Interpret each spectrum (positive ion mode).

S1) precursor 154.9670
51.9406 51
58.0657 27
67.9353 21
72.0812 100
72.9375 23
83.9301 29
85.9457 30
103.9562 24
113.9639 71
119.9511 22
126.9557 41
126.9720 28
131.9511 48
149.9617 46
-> Reads as inorganic or metal-containing ion. (p = 0.80). Retention time: 4.1 min.

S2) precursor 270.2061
72.0447 19
81.0702 19 [C6H9+]
83.0857 12 [C6H11+]
95.0857 23 [C7H11+]
109.1013 27 [C8H13+]
121.1012 11 [C9H13+]
123.1170 13 [C9H15+]
192.1388 11 [C12H18NO+ loss of C3H10O2]
195.1383 24 [C12H19O2+ loss of C3H9NO]
225.1489 100 [C13H21O3+ loss of C2H7N]
226.1525 19
230.8920 11
251.2007 19
255.1591 11
-> Ion formula probably C15H28NO3+. This scan alone may not settle the call. (p = 0.78). Retention time: 4.1 min.

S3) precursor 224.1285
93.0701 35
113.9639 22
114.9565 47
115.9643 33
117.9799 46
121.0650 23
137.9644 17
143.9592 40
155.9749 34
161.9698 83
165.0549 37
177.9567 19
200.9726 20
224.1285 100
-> Ion formula probably C12H18NO3+. This scan alone may not settle the call. Some main peaks are unassigned, so the spectrum may be mixed. Retention time: 4.1 min.

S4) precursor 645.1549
168.0771 52 [C7H10N3O2+]
243.0878 9
244.0958 15
257.1035 12
259.1194 100
260.1225 14
305.0709 73
306.0738 8
323.0816 27
367.1878 4
387.9961 4 [C17H10NO6S2+]
424.7809 4
475.4226 4
507.0730 4 [C22H15N6O7S+]
-> Ion formula probably C26H29N8O8S2+. (p = 0.86). Retention time: 4.1 min.

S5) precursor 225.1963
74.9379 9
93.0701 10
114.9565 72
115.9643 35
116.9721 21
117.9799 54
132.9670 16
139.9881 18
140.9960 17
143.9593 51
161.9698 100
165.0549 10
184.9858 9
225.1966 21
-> Composition C13H25N2O+; not identified further. This scan alone may not settle the call. Some main peaks are unassigned, so the spectrum may be mixed. Retention time: 4.1 min.

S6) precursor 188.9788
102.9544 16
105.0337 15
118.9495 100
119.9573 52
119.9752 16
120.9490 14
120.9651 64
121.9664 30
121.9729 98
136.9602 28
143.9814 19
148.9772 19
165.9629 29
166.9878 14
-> Reads as inorganic or metal-containing ion. (p = 0.80). Retention time: 4.2 min.

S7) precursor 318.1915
81.0701 18 [C6H9+]
95.0857 23 [C7H11+]
97.0650 42 [C6H9O+]
99.0442 16 [C5H7O2+]
105.0336 24 [C7H5O+]
107.0857 13 [C8H11+]
113.0598 29 [C6H9O2+]
123.0804 16 [C8H11O+]
125.0599 25 [C7H9O2+]
139.0758 25 [C8H11O2+]
143.0705 15 [C7H11O3+]
185.0812 59 [C9H13O4+]
236.1759 100
256.2642 21
-> Ion C15H28NO6+, likely [M+NH4]+ of C15H24O6; structure open. This scan alone may not settle the call. (p = 0.84). Retention time: 4.2 min.

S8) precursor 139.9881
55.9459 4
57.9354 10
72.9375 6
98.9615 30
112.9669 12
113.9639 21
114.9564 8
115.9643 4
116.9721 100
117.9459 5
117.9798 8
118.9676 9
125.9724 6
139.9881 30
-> Reads as inorganic or metal-containing ion. (p = 0.80). Retention time: 4.2 min.

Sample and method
Organism or sample type: Mus musculus
Mass spectrometer: Q Exactive
Preparation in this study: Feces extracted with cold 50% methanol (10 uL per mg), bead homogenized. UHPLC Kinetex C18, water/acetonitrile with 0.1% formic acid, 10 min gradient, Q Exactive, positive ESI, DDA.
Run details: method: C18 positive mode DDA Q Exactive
Title: Maternal Infant Mouse Antibiotics
MassIVE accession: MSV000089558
